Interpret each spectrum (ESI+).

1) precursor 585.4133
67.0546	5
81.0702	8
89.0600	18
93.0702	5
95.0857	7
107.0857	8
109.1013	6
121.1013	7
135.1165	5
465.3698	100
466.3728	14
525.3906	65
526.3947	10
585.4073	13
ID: Fragments with one fitting formula: 109.1013 C8H13+, 107.0857 C8H11+, 95.0857 C7H11+, 89.0600 C4H9O2+, 81.0702 C6H9+, 67.0546 C5H7+. Commonly read as 89.0600 (polyethylene glycol unit), though other structures fit. No formula scored well. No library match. Eluted at 7.6 min.

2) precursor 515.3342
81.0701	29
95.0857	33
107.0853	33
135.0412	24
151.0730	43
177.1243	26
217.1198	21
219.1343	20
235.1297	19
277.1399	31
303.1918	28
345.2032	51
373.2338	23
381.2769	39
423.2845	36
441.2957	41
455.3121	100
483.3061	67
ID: Fragments with one fitting formula: 107.0853 C8H11+, 95.0857 C7H11+, 81.0701 C6H9+. No formula scored well. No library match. Eluted at 7.8 min.

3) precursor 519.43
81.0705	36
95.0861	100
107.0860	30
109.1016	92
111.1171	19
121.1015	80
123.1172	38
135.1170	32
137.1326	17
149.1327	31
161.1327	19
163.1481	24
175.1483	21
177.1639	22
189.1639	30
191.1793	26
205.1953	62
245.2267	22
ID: Fragments with one fitting formula: 163.1481 C12H19+, 161.1327 C12H17+, 149.1327 C11H17+, 137.1326 C10H17+, 123.1172 C9H15+, 111.1171 C8H15+, 109.1016 C8H13+, 107.0860 C8H11+, 95.0861 C7H11+, 81.0705 C6H9+. No formula scored well. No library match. Eluted at 8.5 min.

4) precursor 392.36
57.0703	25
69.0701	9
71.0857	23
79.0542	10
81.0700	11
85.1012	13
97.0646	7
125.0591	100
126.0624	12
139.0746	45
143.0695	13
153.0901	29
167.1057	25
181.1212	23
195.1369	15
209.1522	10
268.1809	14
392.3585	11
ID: Fragments with one fitting formula: 85.1012 C6H13+, 81.0700 C6H9+, 79.0542 C6H7+, 71.0857 C5H11+, 69.0701 C5H9+, 57.0703 C4H9+. No formula scored well. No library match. Eluted at 9.0 min.

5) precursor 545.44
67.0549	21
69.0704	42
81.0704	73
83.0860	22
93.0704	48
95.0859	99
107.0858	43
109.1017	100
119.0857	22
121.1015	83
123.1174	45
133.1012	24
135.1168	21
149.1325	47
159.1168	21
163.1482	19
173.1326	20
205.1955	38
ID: Fragments with one fitting formula: 173.1326 C13H17+, 163.1482 C12H19+, 159.1168 C12H15+, 149.1325 C11H17+, 123.1174 C9H15+, 119.0857 C9H11+, 109.1017 C8H13+, 107.0858 C8H11+, 95.0859 C7H11+, 93.0704 C7H9+, 83.0860 C6H11+, 81.0704 C6H9+, 69.0704 C5H9+, 67.0549 C5H7+. No formula scored well. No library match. Eluted at 8.5 min.

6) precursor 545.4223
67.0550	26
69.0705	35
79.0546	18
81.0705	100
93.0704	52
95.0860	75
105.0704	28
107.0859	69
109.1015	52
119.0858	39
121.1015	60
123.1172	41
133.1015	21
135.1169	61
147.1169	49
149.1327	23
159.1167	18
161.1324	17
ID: Fragments with one fitting formula: 161.1324 C12H17+, 159.1167 C12H15+, 149.1327 C11H17+, 147.1169 C11H15+, 123.1172 C9H15+, 119.0858 C9H11+, 109.1015 C8H13+, 107.0859 C8H11+, 105.0704 C8H9+, 95.0860 C7H11+, 93.0704 C7H9+, 81.0705 C6H9+, 79.0546 C6H7+, 69.0705 C5H9+, 67.0550 C5H7+. No formula scored well. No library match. Eluted at 7.5 min.

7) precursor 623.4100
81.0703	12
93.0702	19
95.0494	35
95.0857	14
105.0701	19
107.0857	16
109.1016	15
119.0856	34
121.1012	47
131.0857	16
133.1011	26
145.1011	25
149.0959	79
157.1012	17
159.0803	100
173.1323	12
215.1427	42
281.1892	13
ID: Fragments with one fitting formula: 173.1323 C13H17+, 157.1012 C12H13+, 145.1011 C11H13+, 131.0857 C10H11+, 119.0856 C9H11+, 109.1016 C8H13+, 107.0857 C8H11+, 105.0701 C8H9+, 95.0857 C7H11+, 95.0494 C6H7O+, 93.0702 C7H9+, 81.0703 C6H9+. No formula scored well. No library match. Eluted at 8.7 min.

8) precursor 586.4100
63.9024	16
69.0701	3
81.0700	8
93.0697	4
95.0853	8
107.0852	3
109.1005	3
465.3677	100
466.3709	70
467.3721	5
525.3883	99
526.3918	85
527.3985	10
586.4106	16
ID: Fragments with one fitting formula: 95.0853 C7H11+, 81.0700 C6H9+. No formula scored well. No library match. Eluted at 7.7 min.

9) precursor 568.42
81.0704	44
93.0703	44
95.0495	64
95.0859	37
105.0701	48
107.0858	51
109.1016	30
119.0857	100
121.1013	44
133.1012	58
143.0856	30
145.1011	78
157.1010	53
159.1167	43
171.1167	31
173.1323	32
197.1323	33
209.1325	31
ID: Fragments with one fitting formula: 173.1323 C13H17+, 171.1167 C13H15+, 159.1167 C12H15+, 157.1010 C12H13+, 145.1011 C11H13+, 143.0856 C11H11+, 119.0857 C9H11+, 109.1016 C8H13+, 107.0858 C8H11+, 105.0701 C8H9+, 95.0859 C7H11+, 95.0495 C6H7O+, 93.0703 C7H9+, 81.0704 C6H9+. No formula scored well. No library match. Eluted at 8.3 min.

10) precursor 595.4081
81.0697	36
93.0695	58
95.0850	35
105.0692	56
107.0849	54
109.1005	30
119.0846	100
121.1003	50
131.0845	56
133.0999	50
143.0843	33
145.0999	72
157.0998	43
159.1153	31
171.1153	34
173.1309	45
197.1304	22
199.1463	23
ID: Fragments with one fitting formula: 95.0850 C7H11+, 93.0695 C7H9+, 81.0697 C6H9+. No formula scored well. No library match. Eluted at 9.0 min.

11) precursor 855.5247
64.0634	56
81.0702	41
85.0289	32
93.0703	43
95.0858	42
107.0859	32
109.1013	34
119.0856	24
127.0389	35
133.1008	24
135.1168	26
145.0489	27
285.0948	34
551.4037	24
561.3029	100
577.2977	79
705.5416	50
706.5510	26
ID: Fragments with one fitting formula: 127.0389 C6H7O3+, 119.0856 C9H11+, 109.1013 C8H13+, 107.0859 C8H11+, 95.0858 C7H11+, 93.0703 C7H9+, 85.0289 C4H5O2+, 81.0702 C6H9+. No formula scored well. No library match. Eluted at 8.2 min.

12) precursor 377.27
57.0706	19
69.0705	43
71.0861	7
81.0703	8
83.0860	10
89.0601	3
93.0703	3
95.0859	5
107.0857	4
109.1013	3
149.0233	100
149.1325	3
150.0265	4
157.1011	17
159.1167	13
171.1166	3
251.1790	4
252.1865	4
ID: Fragments with one fitting formula: 159.1167 C12H15+, 157.1011 C12H13+, 83.0860 C6H11+, 81.0703 C6H9+, 71.0861 C5H11+, 69.0705 C5H9+, 57.0706 C4H9+. No formula scored well. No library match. Eluted at 8.2 min.

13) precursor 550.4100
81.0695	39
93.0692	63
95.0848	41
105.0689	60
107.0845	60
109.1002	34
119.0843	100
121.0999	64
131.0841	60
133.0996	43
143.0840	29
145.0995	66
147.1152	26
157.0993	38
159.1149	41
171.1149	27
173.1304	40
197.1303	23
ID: Fragments with one fitting formula: 81.0695 C6H9+. No formula scored well. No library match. Eluted at 9.0 min.

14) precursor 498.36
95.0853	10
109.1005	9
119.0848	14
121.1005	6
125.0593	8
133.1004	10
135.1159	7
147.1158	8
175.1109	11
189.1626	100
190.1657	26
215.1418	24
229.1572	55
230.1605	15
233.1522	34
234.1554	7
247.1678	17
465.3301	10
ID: Fragments with one fitting formula: 95.0853 C7H11+. No formula scored well. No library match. Eluted at 7.7 min.

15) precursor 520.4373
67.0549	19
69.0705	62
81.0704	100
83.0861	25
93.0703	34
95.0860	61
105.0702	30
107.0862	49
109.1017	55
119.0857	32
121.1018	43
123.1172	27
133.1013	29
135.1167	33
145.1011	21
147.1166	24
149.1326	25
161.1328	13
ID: Fragments with one fitting formula: 161.1328 C12H17+, 149.1326 C11H17+, 147.1166 C11H15+, 145.1011 C11H13+, 123.1172 C9H15+, 119.0857 C9H11+, 109.1017 C8H13+, 107.0862 C8H11+, 105.0702 C8H9+, 95.0860 C7H11+, 93.0703 C7H9+, 83.0861 C6H11+, 81.0704 C6H9+, 69.0705 C5H9+, 67.0549 C5H7+. No formula scored well. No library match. Eluted at 8.6 min.

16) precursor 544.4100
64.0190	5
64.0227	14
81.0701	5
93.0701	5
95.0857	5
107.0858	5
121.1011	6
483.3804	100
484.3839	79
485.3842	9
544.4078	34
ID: Fragments with one fitting formula: 95.0857 C7H11+, 81.0701 C6H9+. No formula scored well. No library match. Eluted at 7.2 min.

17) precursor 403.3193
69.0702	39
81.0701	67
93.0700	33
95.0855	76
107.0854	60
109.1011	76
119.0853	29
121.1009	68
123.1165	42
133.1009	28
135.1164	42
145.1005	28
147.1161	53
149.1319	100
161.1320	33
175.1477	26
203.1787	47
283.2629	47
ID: Fragments with one fitting formula: 123.1165 C9H15+, 119.0853 C9H11+, 109.1011 C8H13+, 107.0854 C8H11+, 95.0855 C7H11+, 93.0700 C7H9+, 81.0701 C6H9+, 69.0702 C5H9+. No formula scored well. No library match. Eluted at 7.7 min.

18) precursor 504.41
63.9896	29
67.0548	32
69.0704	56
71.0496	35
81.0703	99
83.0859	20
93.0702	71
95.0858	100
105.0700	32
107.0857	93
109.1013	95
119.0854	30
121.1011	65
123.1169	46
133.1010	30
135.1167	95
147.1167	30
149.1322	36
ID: Fragments with one fitting formula: 149.1322 C11H17+, 147.1167 C11H15+, 123.1169 C9H15+, 119.0854 C9H11+, 109.1013 C8H13+, 107.0857 C8H11+, 105.0700 C8H9+, 95.0858 C7H11+, 93.0702 C7H9+, 83.0859 C6H11+, 81.0703 C6H9+, 71.0496 C4H7O+, 69.0704 C5H9+, 67.0548 C5H7+. No formula scored well. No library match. Eluted at 7.1 min.

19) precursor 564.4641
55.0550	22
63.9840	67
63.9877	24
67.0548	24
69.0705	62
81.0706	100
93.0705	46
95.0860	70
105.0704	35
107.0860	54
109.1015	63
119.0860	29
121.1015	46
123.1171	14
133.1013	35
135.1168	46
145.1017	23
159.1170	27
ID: Fragments with one fitting formula: 159.1170 C12H15+, 145.1017 C11H13+, 123.1171 C9H15+, 119.0860 C9H11+, 109.1015 C8H13+, 107.0860 C8H11+, 105.0704 C8H9+, 95.0860 C7H11+, 93.0705 C7H9+, 81.0706 C6H9+, 69.0705 C5H9+, 67.0548 C5H7+, 55.0550 C4H7+. No formula scored well. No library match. Eluted at 7.8 min.

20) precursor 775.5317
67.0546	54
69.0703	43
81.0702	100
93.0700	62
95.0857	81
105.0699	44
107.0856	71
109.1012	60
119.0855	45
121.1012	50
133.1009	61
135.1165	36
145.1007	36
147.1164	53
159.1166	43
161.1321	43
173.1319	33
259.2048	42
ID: Fragments with one fitting formula: 161.1321 C12H17+, 159.1166 C12H15+, 147.1164 C11H15+, 119.0855 C9H11+, 109.1012 C8H13+, 107.0856 C8H11+, 105.0699 C8H9+, 95.0857 C7H11+, 93.0700 C7H9+, 81.0702 C6H9+, 69.0703 C5H9+, 67.0546 C5H7+. No formula scored well. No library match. Eluted at 8.2 min.

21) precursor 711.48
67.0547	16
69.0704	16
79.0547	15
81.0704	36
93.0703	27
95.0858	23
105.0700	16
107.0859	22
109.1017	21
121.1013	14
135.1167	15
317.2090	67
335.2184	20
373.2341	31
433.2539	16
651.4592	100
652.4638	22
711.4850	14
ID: Fragments with one fitting formula: 109.1017 C8H13+, 107.0859 C8H11+, 105.0700 C8H9+, 95.0858 C7H11+, 93.0703 C7H9+, 81.0704 C6H9+, 79.0547 C6H7+, 69.0704 C5H9+, 67.0547 C5H7+. No formula scored well. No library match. Eluted at 8.4 min.

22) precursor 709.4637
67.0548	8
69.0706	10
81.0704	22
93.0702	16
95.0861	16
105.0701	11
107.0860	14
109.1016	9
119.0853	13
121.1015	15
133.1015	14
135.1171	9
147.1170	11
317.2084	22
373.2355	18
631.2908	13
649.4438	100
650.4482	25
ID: Fragments with one fitting formula: 147.1170 C11H15+, 119.0853 C9H11+, 109.1016 C8H13+, 107.0860 C8H11+, 105.0701 C8H9+, 95.0861 C7H11+, 93.0702 C7H9+, 81.0704 C6H9+, 69.0706 C5H9+, 67.0548 C5H7+. No formula scored well. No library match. Eluted at 7.9 min.

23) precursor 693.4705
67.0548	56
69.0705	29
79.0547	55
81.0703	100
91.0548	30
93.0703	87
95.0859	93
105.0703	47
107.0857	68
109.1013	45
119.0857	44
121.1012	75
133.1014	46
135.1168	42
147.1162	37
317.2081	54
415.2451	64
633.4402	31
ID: Fragments with one fitting formula: 119.0857 C9H11+, 109.1013 C8H13+, 107.0857 C8H11+, 105.0703 C8H9+, 95.0859 C7H11+, 93.0703 C7H9+, 91.0548 C7H7+, 81.0703 C6H9+, 79.0547 C6H7+, 69.0705 C5H9+, 67.0548 C5H7+. Commonly read as 91.0548 (benzyl or tropylium), though other structures fit. No formula scored well. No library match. Eluted at 8.6 min.

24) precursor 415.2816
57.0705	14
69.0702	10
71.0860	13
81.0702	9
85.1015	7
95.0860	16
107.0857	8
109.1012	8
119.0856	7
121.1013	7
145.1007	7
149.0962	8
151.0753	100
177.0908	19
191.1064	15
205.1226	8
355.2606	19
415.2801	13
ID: Fragments with one fitting formula: 149.0962 C10H13O+, 145.1007 C11H13+, 119.0856 C9H11+, 109.1012 C8H13+, 107.0857 C8H11+, 95.0860 C7H11+, 85.1015 C6H13+, 81.0702 C6H9+, 71.0860 C5H11+, 69.0702 C5H9+, 57.0705 C4H9+. No formula scored well. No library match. Eluted at 8.8 min.

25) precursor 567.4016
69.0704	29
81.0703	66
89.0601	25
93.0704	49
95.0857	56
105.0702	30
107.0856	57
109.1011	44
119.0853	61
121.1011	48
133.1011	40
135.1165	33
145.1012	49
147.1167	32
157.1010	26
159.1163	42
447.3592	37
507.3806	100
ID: Fragments with one fitting formula: 157.1010 C12H13+, 147.1167 C11H15+, 145.1012 C11H13+, 119.0853 C9H11+, 109.1011 C8H13+, 107.0856 C8H11+, 105.0702 C8H9+, 95.0857 C7H11+, 93.0704 C7H9+, 89.0601 C4H9O2+, 81.0703 C6H9+, 69.0704 C5H9+. Commonly read as 89.0601 (polyethylene glycol unit), though other structures fit. No formula scored well. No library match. Eluted at 8.2 min.

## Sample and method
Species: Euphorbiaceae
MS platform: Q-Exactive Plus
Study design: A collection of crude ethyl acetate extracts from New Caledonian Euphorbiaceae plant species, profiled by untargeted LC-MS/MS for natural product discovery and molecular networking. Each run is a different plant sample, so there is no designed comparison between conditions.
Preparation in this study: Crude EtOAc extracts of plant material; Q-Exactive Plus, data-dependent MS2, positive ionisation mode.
Method: Q-Exactive Plus, ddMS2, positive mode
Extract: ethyl acetate
Material: plant crude extract
Setting: New Caledonia
Title: New Caledonian Euphorbiaceae part1
Repository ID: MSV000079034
